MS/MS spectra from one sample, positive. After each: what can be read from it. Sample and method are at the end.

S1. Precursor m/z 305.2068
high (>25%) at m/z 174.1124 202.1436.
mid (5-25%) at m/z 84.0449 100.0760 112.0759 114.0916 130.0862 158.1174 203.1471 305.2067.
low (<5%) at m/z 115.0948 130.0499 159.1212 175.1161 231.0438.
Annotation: Formula candidates: C14H29N2O5+ 0.82. If right, neutral C14H28N2O5, [M+H]+. If C14H29N2O5+: fragment formulas: 202.1436 C10H20NO3+, 174.1124 C8H16NO3+, 130.0862 C6H12NO2+, 114.0916 C6H12NO+, 112.0759 C6H10NO+, 100.0760 C5H10NO+. RT 28 s.

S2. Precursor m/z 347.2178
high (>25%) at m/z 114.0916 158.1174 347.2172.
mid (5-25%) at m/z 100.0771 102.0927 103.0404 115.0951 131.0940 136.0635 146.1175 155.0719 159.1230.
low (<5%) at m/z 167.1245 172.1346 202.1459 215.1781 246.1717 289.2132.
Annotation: Formula candidates: C16H31N2O6+ 0.26. RT 29 s.

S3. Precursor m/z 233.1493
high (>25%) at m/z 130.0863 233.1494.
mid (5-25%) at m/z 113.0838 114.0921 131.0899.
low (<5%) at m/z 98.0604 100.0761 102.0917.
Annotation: Main product ions: 130.0863 C6H12NO2+, 114.0921 C6H12NO+, 102.0917 C5H12NO+. Ion C10H21N2O4+, likely [M+H]+ of C10H20N2O4; structure open. RT 30 s.
Chance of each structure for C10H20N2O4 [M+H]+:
- [O-][N+]1(CC[N+]2([O-])CCOCC2)CCOCC1 (in silico): 12%
- other: 88%

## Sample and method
Species: Homo sapiens
Instrument: Q Exactive
Preparation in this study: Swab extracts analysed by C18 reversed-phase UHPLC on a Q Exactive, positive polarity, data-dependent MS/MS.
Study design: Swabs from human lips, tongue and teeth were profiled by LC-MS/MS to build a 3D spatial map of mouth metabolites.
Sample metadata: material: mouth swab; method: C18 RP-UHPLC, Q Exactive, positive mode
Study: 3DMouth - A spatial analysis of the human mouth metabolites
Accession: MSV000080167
